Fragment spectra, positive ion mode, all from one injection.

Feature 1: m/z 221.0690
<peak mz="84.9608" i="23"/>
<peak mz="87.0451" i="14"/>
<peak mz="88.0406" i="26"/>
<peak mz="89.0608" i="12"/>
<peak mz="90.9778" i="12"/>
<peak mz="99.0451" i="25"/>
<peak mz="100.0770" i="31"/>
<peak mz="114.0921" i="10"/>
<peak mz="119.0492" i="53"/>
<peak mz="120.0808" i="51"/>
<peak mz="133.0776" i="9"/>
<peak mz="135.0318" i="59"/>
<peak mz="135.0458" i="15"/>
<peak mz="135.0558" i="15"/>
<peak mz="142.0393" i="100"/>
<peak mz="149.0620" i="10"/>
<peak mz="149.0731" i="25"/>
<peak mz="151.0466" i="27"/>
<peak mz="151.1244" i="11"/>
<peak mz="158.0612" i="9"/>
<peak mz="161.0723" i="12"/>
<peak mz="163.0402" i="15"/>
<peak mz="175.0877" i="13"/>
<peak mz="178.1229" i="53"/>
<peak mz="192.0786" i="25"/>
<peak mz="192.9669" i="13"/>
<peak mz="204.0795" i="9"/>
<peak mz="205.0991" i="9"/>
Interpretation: Fragments with one fitting formula: 100.0770 C5H10NO+, 99.0451 C5H7O2+, 89.0608 C4H9O2+, 88.0406 C3H6NO2+, 87.0451 C4H7O2+. It comes off at 40 s.

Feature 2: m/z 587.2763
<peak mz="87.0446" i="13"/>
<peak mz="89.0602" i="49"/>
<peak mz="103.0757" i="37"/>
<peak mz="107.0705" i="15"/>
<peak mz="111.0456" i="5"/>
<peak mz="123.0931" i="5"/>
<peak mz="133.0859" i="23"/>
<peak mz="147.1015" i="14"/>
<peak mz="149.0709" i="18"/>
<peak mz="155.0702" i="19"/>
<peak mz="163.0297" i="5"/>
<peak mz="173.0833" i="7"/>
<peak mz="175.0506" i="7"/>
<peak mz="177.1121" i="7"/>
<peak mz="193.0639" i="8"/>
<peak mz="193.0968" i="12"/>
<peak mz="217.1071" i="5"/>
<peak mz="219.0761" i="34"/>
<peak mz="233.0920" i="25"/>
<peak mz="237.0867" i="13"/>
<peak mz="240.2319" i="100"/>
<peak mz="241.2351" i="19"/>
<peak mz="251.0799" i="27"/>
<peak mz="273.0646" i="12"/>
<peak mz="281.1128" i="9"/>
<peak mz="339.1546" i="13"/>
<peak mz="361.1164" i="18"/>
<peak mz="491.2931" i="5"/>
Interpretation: Fragments with one fitting formula: 123.0931 C7H11N2+, 111.0456 C6H7O2+, 107.0705 C4H11O3+, 89.0602 C4H9O2+, 87.0446 C4H7O2+. Possible markers: 89.0602 (polyethylene glycol unit). It comes off at 279 s.

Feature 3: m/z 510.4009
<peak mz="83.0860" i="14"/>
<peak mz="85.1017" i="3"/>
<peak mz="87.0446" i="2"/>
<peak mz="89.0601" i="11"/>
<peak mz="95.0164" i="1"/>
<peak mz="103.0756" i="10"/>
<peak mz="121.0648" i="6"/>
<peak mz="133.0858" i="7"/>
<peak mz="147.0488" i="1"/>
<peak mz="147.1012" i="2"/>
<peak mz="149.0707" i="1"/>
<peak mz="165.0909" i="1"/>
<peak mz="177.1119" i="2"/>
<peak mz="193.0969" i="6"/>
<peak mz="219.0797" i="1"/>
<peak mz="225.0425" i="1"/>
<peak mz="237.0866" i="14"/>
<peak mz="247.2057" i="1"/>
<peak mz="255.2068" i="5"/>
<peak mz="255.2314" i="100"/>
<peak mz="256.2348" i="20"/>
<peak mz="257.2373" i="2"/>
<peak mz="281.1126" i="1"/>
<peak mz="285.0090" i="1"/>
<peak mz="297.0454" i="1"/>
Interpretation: [M+NH4]+ of C26H52O8; a weak lead is CCCCCCCCCCCCCC(=O)OCCOCCOCCOCCOCCOCCO or something close to it. Likely class: Fatty Acyls. It comes off at 444 s.
Annotated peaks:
m/z 83.0860 C6H11+
m/z 89.0601 C4H9O2+
m/z 103.0756 C5H11O2+
m/z 121.0648 C8H9O+
m/z 255.2314 C16H31O2+
Chance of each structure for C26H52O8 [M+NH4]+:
0.61 CCCCCCCCCCCCCC(=O)OCCOCCOCCOCCOCCOCCO
0.39 not listed

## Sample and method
Organism or sample type: Homo sapiens
MS platform: Q Exactive
Preparation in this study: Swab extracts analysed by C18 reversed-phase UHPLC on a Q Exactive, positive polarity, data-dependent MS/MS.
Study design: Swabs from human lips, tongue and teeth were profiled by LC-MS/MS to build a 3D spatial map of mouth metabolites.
Method: C18 RP-UHPLC, Q Exactive, positive mode
Material: mouth swab
Project: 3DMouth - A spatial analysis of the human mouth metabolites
Keywords: Human, Swab, Mouth, Teeth
